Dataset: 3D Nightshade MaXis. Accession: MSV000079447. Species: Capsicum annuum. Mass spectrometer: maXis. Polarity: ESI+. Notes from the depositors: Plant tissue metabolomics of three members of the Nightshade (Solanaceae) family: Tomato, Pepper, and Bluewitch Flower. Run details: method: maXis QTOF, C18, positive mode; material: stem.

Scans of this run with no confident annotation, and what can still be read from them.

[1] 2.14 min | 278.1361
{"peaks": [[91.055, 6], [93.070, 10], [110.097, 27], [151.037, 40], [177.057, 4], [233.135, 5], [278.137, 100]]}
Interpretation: [M+H]+ of C15H19NO4; best candidate, uncertain: Convolidine, COc1cc(C(=O)OC2CC3CCC(C2)N3)ccc1O.

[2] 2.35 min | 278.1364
{"peaks": [[91.057, 6], [93.070, 13, "C7H9+ loss of C8H11NO4"], [98.975, 4], [105.070, 5, "C8H9+ loss of C7H11NO4"], [110.096, 25, "C7H12N+ loss of C8H8O4"], [110.976, 4], [151.038, 27, "C8H7O3+ loss of C7H13NO"], [152.040, 6], [170.995, 8], [176.035, 5, "C9H6NO3+ loss of C6H14O"], [182.997, 4], [185.039, 7], [189.004, 4], [218.110, 4], [231.017, 15], [249.027, 7], [276.151, 4], [278.137, 100, "C15H20NO4+ precursor"]]}
Interpretation: Tentatively Convolidine, COc1cc(C(=O)OC2CC3CCC(C2)N3)ccc1O or a related isomer (C15H19NO4, [M+H]+). A better scan would help confirm this.
Ranked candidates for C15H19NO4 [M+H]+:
  Convolidine, COc1cc(C(=O)OC2CC3CCC(C2)N3)ccc1O, p=0.39
  something else, p=0.61

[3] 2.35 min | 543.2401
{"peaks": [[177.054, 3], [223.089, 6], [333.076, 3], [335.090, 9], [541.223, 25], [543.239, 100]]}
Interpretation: The ion is C24H40NaO12+. A better scan would help confirm this.

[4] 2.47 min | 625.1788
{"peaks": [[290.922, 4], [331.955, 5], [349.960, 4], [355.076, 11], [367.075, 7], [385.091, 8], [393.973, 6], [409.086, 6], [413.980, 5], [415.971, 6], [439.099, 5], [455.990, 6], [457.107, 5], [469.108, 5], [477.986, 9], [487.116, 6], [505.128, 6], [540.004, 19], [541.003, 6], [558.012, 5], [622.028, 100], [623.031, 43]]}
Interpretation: The ion is C28H33O16+. Much of the strong signal is not assigned to this ion.

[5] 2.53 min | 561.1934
{"peaks": [[163.040, 3, "C9H7O3+"], [185.038, 8], [201.036, 8, "C6H10NaO6+"], [202.056, 19], [203.051, 27, "C6H12NaO6+"], [295.056, 4], [325.067, 10, "C16H14NaO6+"], [337.069, 6, "C17H14NaO6+"], [351.120, 6, "C19H20NaO5+"], [355.076, 5, "C17H16NaO7+"], [365.127, 4], [379.079, 14], [391.079, 6], [409.090, 20], [427.102, 8, "C20H20NaO9+ loss of C6H14O3"], [445.091, 4], [463.100, 4], [493.109, 4], [499.115, 5], [511.124, 6], [547.136, 5], [561.192, 100, "C26H34NaO12+ precursor"]]}
Interpretation: Tentatively COc1cc(C(OC2OC(CO)C(O)C(O)C2O)C(CO)Oc2ccc(C=CCO)cc2OC)ccc1O or a related isomer (C26H34O12, [M+Na]+).

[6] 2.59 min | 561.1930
{"peaks": [[147.042, 4, "C7H8NaO2+"], [185.042, 10, "C6H10NaO5+"], [201.037, 4, "C6H10NaO6+"], [202.055, 16], [203.049, 15], [295.057, 7, "C15H12NaO5+"], [325.065, 12, "C16H14NaO6+"], [337.067, 5, "C17H14NaO6+"], [349.065, 5], [365.124, 5, "C18H21O8+ loss of C8H13NaO4"], [379.079, 5], [381.112, 7], [391.077, 6], [397.091, 5, "C19H18NaO8+ loss of C7H16O4"], [409.086, 12], [421.085, 6], [427.103, 7], [469.107, 5], [475.102, 5], [481.114, 4], [511.122, 8], [561.191, 100, "C26H34NaO12+ precursor"]]}
Interpretation: The ion is C26H34NaO12+.

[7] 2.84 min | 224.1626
{"peaks": [[91.055, 7, "C7H7+ loss of C6H15NO2"], [93.071, 14, "C7H9+ loss of C6H13NO2"], [96.081, 7, "C6H10N+ loss of C7H12O2"], [124.112, 100, "C8H14N+ loss of C5H8O2"], [125.115, 12], [135.080, 3], [137.095, 3], [140.106, 7, "C8H14NO+ loss of C5H8O"], [197.139, 5], [224.163, 42, "C13H22NO2+ precursor"]]}
Interpretation: [M+H]+ of C13H21NO2; best candidate, uncertain: Tropigline, CC=C(C)C(=O)OC1CC2CCC(C1)N2C. Likely class: Tropane alkaloids.
Ranked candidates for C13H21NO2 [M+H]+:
  Tropigline, CC=C(C)C(=O)OC1CC2CCC(C1)N2C, p=0.59
  CC=C(C)C(=O)OC12CCCC(CC1)N2C, p=0.05
  something else, p=0.36

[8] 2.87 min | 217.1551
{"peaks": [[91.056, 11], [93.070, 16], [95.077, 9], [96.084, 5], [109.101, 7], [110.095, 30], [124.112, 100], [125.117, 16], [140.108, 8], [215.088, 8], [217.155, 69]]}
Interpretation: Fragments with one fitting formula: 124.112 C8H14N+, 109.101 C8H13+, 93.070 C7H9+. Formula candidates: C10H21N2O3+ (62% of fragment height). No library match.

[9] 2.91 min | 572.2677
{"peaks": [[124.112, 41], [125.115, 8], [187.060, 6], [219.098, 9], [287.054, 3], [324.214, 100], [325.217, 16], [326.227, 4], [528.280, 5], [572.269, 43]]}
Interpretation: Fragments with one fitting formula: 124.112 C8H14N+. Formula candidates: C25H43NNaO12+ (94% of fragment height). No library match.

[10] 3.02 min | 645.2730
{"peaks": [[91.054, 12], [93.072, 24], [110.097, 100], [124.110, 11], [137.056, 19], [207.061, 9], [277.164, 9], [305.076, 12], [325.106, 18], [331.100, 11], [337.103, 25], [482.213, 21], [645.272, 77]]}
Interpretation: Fragments with one fitting formula: 110.097 C7H12N+, 91.054 C7H7+. Formula: undetermined. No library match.

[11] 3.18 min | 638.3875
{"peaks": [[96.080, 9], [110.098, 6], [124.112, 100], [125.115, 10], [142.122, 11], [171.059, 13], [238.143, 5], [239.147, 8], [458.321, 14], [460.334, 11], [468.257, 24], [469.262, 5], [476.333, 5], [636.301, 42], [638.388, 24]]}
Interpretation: Precursor loses C6H12O6 to 458.321. Fragments with one fitting formula: 124.112 C8H14N+. Formula: undetermined. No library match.

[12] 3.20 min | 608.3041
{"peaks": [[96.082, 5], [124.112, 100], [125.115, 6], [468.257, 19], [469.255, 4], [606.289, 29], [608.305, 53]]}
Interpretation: Fragments with one fitting formula: 124.112 C8H14N+, 96.082 C6H10N+. Formula candidates: C31H46NO11+ (91% of fragment height). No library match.

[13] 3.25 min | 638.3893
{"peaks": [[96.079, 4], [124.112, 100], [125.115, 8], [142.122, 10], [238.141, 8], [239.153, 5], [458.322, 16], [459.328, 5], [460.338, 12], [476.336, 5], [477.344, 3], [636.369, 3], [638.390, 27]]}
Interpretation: Fragments with one fitting formula: 124.112 C8H14N+. Formula candidates: C34H56NO10+ (81% of fragment height). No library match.

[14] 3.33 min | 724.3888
{"peaks": [[96.082, 8, "C6H10N+"], [124.111, 100, "C8H14N+"], [125.114, 7], [135.118, 5], [142.121, 7, "C8H16NO+"], [203.177, 3], [238.143, 9, "C13H20NO3+"], [345.033, 4], [440.320, 5, "C21H46NO8+"], [458.326, 64, "C28H44NO4+"], [459.325, 24], [460.339, 15], [476.333, 10], [477.339, 4], [680.399, 3], [681.132, 4], [724.390, 34, "C37H58NO13+ precursor"]]}
Interpretation: Best ion formula, uncertain: C37H58NO13+.

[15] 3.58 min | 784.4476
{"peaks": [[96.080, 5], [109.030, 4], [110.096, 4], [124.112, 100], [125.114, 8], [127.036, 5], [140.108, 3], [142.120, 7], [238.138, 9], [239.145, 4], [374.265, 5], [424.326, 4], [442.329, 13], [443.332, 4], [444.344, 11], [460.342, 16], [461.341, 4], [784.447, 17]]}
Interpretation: Precursor loses C12H20O10 to 460.342. Fragments with one fitting formula: 124.112 C8H14N+. Formula: undetermined. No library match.

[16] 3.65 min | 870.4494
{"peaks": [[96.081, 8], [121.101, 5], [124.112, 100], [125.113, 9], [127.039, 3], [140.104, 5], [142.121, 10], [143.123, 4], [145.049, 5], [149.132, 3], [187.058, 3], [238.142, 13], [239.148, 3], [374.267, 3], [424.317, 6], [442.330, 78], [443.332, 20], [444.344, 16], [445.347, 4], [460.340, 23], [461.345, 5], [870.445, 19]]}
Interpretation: Fragments with one fitting formula: 124.112 C8H14N+, 96.081 C6H10N+. Formula: undetermined. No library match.

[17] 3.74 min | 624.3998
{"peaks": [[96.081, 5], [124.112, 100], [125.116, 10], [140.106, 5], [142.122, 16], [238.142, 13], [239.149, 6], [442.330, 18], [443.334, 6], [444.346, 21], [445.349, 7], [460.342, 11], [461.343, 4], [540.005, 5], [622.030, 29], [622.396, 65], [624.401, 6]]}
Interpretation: Fragments with one fitting formula: 124.112 C8H14N+, 96.081 C6H10N+. Formula: undetermined. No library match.

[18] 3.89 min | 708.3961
{"peaks": [[96.081, 6, "C6H10N+"], [124.112, 100, "C8H14N+"], [125.114, 11], [140.106, 6, "C8H14NO+"], [142.122, 11, "C8H16NO+"], [238.141, 12], [239.147, 4], [374.266, 4], [442.330, 57, "C28H44NO3+"], [443.332, 17], [444.342, 16], [445.346, 4], [460.342, 10, "C28H46NO4+"], [461.342, 4], [708.395, 20, "C37H58NO12+ precursor"]]}
Interpretation: Best ion formula, uncertain: C37H58NO12+.

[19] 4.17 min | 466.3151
{"peaks": [[157.101, 6, "C12H13+"], [158.079, 10], [159.115, 9], [199.146, 9, "C15H19+"], [209.132, 15, "C16H17+"], [210.107, 6], [211.147, 7, "C16H19+"], [213.164, 8, "C16H21+"], [225.162, 6, "C17H21+"], [227.141, 11, "C16H19O+"], [227.178, 13, "C17H23+"], [239.181, 6, "C18H23+"], [241.195, 7, "C18H25+"], [295.238, 6], [319.239, 22, "C24H31+ loss of C2H13NO6"], [320.240, 8, "C23H30N+ loss of C3H14O6"], [337.249, 54], [338.256, 16], [355.257, 5], [412.283, 100, "C26H38NO3+ loss of 3 H2O"], [413.285, 26], [430.291, 8]]}
Interpretation: [M+H]+ of C26H43NO6; best candidate, uncertain: glycocholic acid, CC(CCC(=O)NCC(=O)O)C1CCC2C3C(O)CC4CC(O)CCC4(C)C3CC(O)C12C.
Ranked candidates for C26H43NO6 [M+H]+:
  glycocholic acid, CC(CCC(=O)NCC(=O)O)C1CCC2C3C(O)CC4CC(O)CCC4(C)C3CC(O)C12C, p=0.69
  CC(CCC(=O)NCC(=O)O)C1CCC2C3(O)CCC4CC(O)CCC4(C)C3CC(O)C12C, p=0.06
  something else, p=0.25

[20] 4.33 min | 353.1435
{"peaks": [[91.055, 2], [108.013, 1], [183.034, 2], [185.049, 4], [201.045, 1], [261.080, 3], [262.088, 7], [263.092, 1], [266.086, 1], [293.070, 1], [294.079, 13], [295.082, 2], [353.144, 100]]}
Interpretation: The ion is C25H22P+.

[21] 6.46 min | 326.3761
{"peaks": [[184.204, 2], [185.208, 1], [186.220, 12, "C12H28N+ loss of C10H20"], [187.221, 2], [326.376, 100, "C22H48N+ precursor"]]}
Interpretation: Tentatively Didecyl-dimethylammonium, CCCCCCCCCC[N+](C)(C)CCCCCCCCCC or a related isomer (C22H48N, [M]+). Likely class: Organonitrogen compounds. A better scan would help confirm this.
Ranked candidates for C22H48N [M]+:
  Didecyl-dimethylammonium, CCCCCCCCCC[N+](C)(C)CCCCCCCCCC, p=0.62
  something else, p=0.38

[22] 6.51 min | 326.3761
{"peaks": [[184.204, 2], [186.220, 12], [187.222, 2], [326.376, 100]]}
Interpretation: The ion is C22H48N+. A better scan would help confirm this.
